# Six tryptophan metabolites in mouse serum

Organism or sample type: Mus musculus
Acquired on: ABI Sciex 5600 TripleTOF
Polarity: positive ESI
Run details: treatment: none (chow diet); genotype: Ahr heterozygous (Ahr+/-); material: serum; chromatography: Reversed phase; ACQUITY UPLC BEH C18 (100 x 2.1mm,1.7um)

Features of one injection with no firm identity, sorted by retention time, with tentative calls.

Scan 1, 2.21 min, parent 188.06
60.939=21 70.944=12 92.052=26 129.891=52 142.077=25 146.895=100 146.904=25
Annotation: Reads as inorganic or metal-containing ion.

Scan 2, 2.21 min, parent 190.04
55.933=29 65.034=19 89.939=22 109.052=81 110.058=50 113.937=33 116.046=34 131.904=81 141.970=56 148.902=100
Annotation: Reads as inorganic or metal-containing ion. A better scan would help confirm this.

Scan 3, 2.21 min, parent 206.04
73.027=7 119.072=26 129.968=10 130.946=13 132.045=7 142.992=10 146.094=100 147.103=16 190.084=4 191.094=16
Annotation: Reads as inorganic or metal-containing ion. A better scan would help confirm this.

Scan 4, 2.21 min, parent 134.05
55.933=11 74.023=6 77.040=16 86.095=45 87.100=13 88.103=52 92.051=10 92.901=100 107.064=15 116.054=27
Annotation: Reads as inorganic or metal-containing ion. A better scan would help confirm this.

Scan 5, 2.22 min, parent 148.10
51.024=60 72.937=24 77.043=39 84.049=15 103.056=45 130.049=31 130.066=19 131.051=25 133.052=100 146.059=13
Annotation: Reads as inorganic or metal-containing ion. A better scan would help confirm this.

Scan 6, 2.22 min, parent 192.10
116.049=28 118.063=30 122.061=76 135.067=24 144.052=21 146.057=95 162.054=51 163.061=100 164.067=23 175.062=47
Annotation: Reads as inorganic or metal-containing ion. A better scan would help confirm this.

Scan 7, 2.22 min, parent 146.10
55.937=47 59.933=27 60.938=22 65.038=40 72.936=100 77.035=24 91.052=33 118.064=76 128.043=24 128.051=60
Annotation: Reads as inorganic or metal-containing ion. A better scan would help confirm this.

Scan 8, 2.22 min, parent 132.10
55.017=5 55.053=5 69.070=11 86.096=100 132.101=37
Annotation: Low-mass fragments fit 86.096 C5H12N+, 69.070 C5H9+. Commonly read as 86.096 (leucine or isoleucine immonium), though other structures fit.

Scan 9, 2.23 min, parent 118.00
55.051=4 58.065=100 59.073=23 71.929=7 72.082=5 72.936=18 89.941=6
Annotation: Reads as inorganic or metal-containing ion. A better scan would help confirm this.

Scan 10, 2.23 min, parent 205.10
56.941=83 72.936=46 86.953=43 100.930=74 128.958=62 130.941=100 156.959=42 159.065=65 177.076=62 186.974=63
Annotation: Reads as inorganic or metal-containing ion. A better scan would help confirm this.

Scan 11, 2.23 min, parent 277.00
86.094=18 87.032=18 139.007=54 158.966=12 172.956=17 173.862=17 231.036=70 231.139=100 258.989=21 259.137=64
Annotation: Reads as inorganic or metal-containing ion. A better scan would help confirm this.

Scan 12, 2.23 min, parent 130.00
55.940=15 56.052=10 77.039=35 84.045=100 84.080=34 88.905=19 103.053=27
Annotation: Reads as inorganic or metal-containing ion. A better scan would help confirm this.

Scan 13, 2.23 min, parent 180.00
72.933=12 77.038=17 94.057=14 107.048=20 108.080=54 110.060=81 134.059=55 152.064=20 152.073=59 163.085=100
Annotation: Reads as inorganic or metal-containing ion. A better scan would help confirm this.

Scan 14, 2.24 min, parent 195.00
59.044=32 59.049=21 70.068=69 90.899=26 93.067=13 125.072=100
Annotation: Reads as inorganic or metal-containing ion. A better scan would help confirm this.

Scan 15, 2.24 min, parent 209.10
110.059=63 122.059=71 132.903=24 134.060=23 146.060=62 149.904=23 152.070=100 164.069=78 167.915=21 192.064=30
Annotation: Reads as inorganic or metal-containing ion. A better scan would help confirm this.

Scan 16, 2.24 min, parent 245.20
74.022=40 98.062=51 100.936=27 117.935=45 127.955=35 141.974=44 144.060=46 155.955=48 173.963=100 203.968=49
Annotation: Reads as inorganic or metal-containing ion. A better scan would help confirm this.

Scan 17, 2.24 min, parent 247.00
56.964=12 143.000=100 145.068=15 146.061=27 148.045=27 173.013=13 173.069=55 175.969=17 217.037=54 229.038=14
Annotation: Reads as inorganic or metal-containing ion. A better scan would help confirm this.

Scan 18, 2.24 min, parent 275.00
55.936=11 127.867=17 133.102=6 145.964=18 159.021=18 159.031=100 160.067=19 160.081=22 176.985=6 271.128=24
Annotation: Reads as inorganic or metal-containing ion. A better scan would help confirm this.

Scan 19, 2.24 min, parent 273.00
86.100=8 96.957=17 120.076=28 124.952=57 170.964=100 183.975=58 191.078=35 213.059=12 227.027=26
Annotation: Reads as inorganic or metal-containing ion. A better scan would help confirm this.

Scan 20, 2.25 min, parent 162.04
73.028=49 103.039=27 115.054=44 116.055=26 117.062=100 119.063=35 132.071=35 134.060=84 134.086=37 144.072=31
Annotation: Low-mass fragments fit 103.039 C4H7O3+, 73.028 C3H5O2+.

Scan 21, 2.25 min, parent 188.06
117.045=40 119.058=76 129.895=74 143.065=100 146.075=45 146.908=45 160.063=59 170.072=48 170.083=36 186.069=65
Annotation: Reads as inorganic or metal-containing ion. A better scan would help confirm this.

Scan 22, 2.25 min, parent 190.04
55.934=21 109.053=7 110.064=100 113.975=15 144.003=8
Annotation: Reads as inorganic or metal-containing ion. A better scan would help confirm this.

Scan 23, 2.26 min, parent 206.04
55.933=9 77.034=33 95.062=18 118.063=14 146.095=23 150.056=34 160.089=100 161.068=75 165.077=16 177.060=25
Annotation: Reads as inorganic or metal-containing ion. A better scan would help confirm this.

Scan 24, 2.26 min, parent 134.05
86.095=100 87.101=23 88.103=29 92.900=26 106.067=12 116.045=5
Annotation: Reads as inorganic or metal-containing ion. A better scan would help confirm this.

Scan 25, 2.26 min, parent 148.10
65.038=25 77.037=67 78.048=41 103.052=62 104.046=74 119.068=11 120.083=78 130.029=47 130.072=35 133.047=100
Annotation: Reads as inorganic or metal-containing ion. A better scan would help confirm this.

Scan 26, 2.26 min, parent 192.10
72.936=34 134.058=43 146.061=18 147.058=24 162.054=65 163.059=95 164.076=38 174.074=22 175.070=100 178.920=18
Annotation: Reads as inorganic or metal-containing ion. A better scan would help confirm this.

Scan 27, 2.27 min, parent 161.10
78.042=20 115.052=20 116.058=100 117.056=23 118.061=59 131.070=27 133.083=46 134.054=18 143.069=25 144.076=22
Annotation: Reads as inorganic or metal-containing ion. A better scan would help confirm this.

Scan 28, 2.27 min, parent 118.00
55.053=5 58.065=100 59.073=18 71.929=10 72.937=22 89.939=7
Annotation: Reads as inorganic or metal-containing ion. A better scan would help confirm this.

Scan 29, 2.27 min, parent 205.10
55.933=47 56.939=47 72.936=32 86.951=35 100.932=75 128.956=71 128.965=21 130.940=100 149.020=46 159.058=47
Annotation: Reads as inorganic or metal-containing ion. A better scan would help confirm this.

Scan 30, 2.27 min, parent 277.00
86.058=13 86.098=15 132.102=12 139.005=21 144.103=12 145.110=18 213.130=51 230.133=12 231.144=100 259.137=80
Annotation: Reads as inorganic or metal-containing ion. A better scan would help confirm this.
